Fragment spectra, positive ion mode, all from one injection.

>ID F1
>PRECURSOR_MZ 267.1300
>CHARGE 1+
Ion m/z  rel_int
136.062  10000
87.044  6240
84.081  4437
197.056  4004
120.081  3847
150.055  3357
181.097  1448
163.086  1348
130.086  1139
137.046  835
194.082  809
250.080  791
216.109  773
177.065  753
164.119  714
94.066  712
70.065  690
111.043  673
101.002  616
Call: Low-mass fragments fit 136.062 C5H6N5+, 130.086 C6H12NO2+, 87.044 C4H7O2+, 84.081 C5H10N+, 70.065 C4H8N+. RT = 0.5 min

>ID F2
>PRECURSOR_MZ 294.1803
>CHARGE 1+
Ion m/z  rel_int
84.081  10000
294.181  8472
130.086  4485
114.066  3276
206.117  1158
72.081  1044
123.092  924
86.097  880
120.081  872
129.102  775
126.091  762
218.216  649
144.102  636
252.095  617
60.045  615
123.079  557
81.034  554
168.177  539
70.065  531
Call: Tentatively Lysylphenylalanine, NCCCCC(N)C(=O)NC(Cc1ccccc1)C(=O)O or a related isomer (C15H23N3O3, [M+H]+). Likely class: Carboxylic acids and derivatives. RT = 0.5 min.
Ranked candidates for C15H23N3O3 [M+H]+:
  0.55 Lysylphenylalanine, NCCCCC(N)C(=O)NC(Cc1ccccc1)C(=O)O
  0.08 phenylalanyllysine, NCCCCC(NC(=O)C(N)Cc1ccccc1)C(=O)O
  0.37 not listed
Assigned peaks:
  m/z 294.181 precursor
  m/z 206.117 C12H16NO2+ (C3H8N2O lost)
  m/z 144.102 C7H14NO2+ (C8H10N2O lost)
  m/z 130.086 C6H12NO2+ (C9H12N2O lost)
  m/z 129.102 C6H13N2O+ (C9H11NO2 lost)
  m/z 126.091 C7H12NO+ (C8H12N2O2 lost)
  m/z 123.092 C7H11N2+ (C8H13NO3 lost)
  m/z 120.081 C8H10N+ (C7H14N2O3 lost)
  m/z 114.066 C4H8N3O+ (C11H16O2 lost)
  m/z 86.097 C5H12N+
  m/z 84.081 C5H10N+
  m/z 81.034 C5H5O+
  m/z 72.081 C4H10N+
  m/z 70.065 C4H8N+
  m/z 60.045 C2H6NO+

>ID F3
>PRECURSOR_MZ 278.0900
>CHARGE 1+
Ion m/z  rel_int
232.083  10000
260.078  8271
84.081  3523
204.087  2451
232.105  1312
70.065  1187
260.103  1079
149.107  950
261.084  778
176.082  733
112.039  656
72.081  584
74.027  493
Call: Low-mass fragments fit 112.039 C5H6NO2+, 84.081 C5H10N+, 72.081 C4H10N+, 70.065 C4H8N+. RT = 0.5 min

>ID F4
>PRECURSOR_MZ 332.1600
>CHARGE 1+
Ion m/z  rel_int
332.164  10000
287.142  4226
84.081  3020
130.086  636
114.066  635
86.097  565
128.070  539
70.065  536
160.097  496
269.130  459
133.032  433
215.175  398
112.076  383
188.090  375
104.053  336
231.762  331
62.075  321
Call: Low-mass fragments fit 160.097 C7H14NO3+, 130.086 C6H12NO2+, 128.070 C6H10NO2+, 114.066 C4H8N3O+, 112.076 C6H10NO+, 86.097 C5H12N+, 84.081 C5H10N+, 70.065 C4H8N+. RT = 0.5 min

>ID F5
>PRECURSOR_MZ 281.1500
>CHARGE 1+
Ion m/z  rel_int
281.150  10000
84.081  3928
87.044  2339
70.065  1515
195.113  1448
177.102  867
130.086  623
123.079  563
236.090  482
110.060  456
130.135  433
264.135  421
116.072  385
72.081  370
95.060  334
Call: Ion formula probably C14H21N2O4+. This scan alone may not settle the call. RT = 0.5 min.
Ranked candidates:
  0.30 C[N+](C)(C)CC(=O)NC(Cc1ccc(O)cc1)C(=O)O as [M]+
  0.08 Val-Tyr, CC(C)C(N)C(=O)NC(Cc1ccc(O)cc1)C(=O)O as [M+H]+
  0.62 not listed
Assigned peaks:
  m/z 281.150 precursor
  m/z 195.113 C10H15N2O2+ (C4H6O2 lost)
  m/z 177.102 C10H13N2O+ (C4H8O3 lost)
  m/z 130.086 C6H12NO2+ (C8H9NO2 lost)
  m/z 116.072 C5H10NO2+ (C9H11NO2 lost)
  m/z 110.060 C6H8NO+ (C8H13NO3 lost)
  m/z 95.060 C5H7N2+ (C9H14O4 lost)
  m/z 87.044 C4H7O2+ (C10H14N2O2 lost)
  m/z 84.081 C5H10N+ (C9H11NO4 lost)
  m/z 72.081 C4H10N+
  m/z 70.065 C4H8N+

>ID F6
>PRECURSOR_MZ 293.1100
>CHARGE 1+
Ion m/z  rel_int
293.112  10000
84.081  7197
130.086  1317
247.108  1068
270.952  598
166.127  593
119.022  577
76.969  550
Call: Ion formula probably C12H18N2NaO5+. This ion alone may not settle the call. RT = 0.5 min.
Assigned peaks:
  m/z 293.112 precursor
  m/z 130.086 C6H12NO2+ (C6H6NNaO3 lost)
  m/z 119.022 C4H4N2NaO+ (C8H14O4 lost)
  m/z 84.081 C5H10N+

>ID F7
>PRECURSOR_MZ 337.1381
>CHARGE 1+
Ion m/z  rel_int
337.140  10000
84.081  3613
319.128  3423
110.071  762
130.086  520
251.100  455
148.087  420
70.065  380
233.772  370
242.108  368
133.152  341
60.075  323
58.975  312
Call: Losses from the precursor: H2O to 319.128. Low-mass fragments fit 148.087 C8H10N3+, 110.071 C5H8N3+, 84.081 C5H10N+, 70.065 C4H8N+. Ranked ion formulas (unconfirmed): C15H18N6NaO2+ 0.09; C11H22ClN6O4+ 0.09. RT = 0.5 min

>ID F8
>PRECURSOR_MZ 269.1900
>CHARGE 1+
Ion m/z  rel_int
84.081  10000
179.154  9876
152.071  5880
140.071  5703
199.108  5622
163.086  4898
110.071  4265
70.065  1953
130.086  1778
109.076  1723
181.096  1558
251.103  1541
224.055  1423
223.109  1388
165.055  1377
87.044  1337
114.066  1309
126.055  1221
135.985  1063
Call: Unknown. RT = 0.5 min

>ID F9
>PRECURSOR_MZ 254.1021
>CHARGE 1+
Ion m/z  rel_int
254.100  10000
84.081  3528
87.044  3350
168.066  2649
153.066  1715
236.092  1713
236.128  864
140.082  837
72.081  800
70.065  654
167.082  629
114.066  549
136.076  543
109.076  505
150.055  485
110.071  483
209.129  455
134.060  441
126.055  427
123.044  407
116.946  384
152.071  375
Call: Losses from the precursor: H2O to 236.092. Ranked ion formulas (unconfirmed): C12H16NO5+ 0.87. If right, neutral C12H15NO5, [M+H]+. If C12H16NO5+: fragment formulas: 236.092 C12H14NO4+, 168.066 C8H10NO3+, 152.071 C8H10NO2+, 150.055 C8H8NO2+, 136.076 C8H10NO+, 134.060 C8H8NO+, 126.055 C6H8NO2+, 123.044 C7H7O2+, 87.044 C4H7O2+, 84.081 C5H10N+, 72.081 C4H10N+, 70.065 C4H8N+. RT = 0.4 min

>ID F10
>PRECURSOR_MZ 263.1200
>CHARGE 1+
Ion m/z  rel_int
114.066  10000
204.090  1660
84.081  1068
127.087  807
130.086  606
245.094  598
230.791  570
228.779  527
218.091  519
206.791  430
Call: Low-mass fragments fit 127.087 C6H11N2O+, 84.081 C5H10N+. RT = 0.5 min

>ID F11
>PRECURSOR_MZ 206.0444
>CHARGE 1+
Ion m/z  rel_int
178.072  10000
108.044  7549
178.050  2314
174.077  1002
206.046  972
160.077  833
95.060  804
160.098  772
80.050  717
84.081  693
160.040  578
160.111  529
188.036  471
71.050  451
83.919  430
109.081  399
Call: The ion is C10H8NO4+. This scan alone may not settle the call. RT = 0.5 min

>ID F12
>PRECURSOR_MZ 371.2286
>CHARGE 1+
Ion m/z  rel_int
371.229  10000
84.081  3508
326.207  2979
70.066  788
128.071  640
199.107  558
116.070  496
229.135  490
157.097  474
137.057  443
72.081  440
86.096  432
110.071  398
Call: Ion formula probably C17H31N4O5+. This ion alone may not settle the call. RT = 0.4 min.
Assigned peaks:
  m/z 371.229 precursor
  m/z 326.207 C16H28N3O4+ (CH3NO lost)
  m/z 157.097 C7H13N2O2+
  m/z 137.057 C3H9N2O4+
  m/z 128.071 C6H10NO2+
  m/z 116.070 C5H10NO2+
  m/z 110.071 C5H8N3+
  m/z 86.096 C5H12N+
  m/z 84.081 C5H10N+
  m/z 72.081 C4H10N+
  m/z 70.066 C4H8N+

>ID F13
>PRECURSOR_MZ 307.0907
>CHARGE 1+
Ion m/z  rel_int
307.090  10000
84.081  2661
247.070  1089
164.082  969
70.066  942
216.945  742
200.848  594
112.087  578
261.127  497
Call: Ion formula probably C12H16N2NaO6+. This scan alone may not settle the call. RT = 0.5 min.
Assigned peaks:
  m/z 307.090 precursor
  m/z 247.070 C10H12N2NaO4+ (C2H4O2 lost)
  m/z 84.081 C5H10N+
  m/z 70.066 C4H8N+

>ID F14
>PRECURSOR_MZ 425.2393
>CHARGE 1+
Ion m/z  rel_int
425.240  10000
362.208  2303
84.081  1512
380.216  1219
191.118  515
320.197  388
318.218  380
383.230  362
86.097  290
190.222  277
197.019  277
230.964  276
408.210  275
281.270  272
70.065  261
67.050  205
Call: Ion formula probably C20H33N4O6+. Likely class: Carboxylic acids and derivatives. RT = 0.5 min.
Assigned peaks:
  m/z 425.240 precursor
  m/z 383.230 C18H31N4O5+ (C2H2O lost)
  m/z 362.208 C19H28N3O4+ (CH5NO2 lost)
  m/z 320.197 C17H26N3O3+ (C3H7NO3 lost)
  m/z 318.218 C18H28N3O2+ (C2H5NO4 lost)
  m/z 197.019 C7H5N2O5+
  m/z 191.118 C11H15N2O+
  m/z 86.097 C5H12N+
  m/z 84.081 C5H10N+
  m/z 70.065 C4H8N+

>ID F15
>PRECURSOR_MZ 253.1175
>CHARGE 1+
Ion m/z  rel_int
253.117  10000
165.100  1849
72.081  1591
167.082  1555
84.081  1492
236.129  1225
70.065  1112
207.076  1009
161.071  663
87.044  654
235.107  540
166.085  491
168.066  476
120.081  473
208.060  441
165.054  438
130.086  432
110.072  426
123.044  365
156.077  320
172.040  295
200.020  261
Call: Ion formula probably C12H17N2O4+. This scan alone may not settle the call. RT = 0.5 min.
Assigned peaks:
  m/z 253.117 precursor
  m/z 235.107 C12H15N2O3+ (H2O lost)
  m/z 208.060 C10H10NO4+ (C2H7N lost)
  m/z 207.076 C10H11N2O3+ (C2H6O lost)
  m/z 172.040 C10H6NO2+ (C2H11NO2 lost)
  m/z 168.066 C8H10NO3+ (C4H7NO lost)
  m/z 167.082 C8H11N2O2+ (C4H6O2 lost)
  m/z 165.054 C9H9O3+ (C3H8N2O lost)
  m/z 161.071 C9H9N2O+ (C3H8O3 lost)
  m/z 130.086 C6H12NO2+ (C6H5NO2 lost)
  m/z 123.044 C7H7O2+ (C5H10N2O2 lost)
  m/z 120.081 C8H10N+ (C4H7NO4 lost)
  m/z 87.044 C4H7O2+ (C8H10N2O2 lost)
  m/z 84.081 C5H10N+ (C7H7NO4 lost)
  m/z 72.081 C4H10N+ (C8H7NO4 lost)
  m/z 70.065 C4H8N+ (C8H9NO4 lost)

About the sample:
Sample origin: Mus musculus
Instrument: Q Exactive
Study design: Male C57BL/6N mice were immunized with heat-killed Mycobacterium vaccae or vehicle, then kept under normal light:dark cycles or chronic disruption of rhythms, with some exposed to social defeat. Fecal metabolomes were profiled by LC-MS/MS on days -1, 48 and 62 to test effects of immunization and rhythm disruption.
Strain: C57BL/6N
Setting: chronic disruption of rhythms
Social defeat: SHC
Latitude and longitude as deposited: 40.10 N, 107.25 W
Time: day -1
Method: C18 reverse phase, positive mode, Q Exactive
Material: feces
Treatment: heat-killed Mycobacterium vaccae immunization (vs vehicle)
Study: ONR Primary - Stool
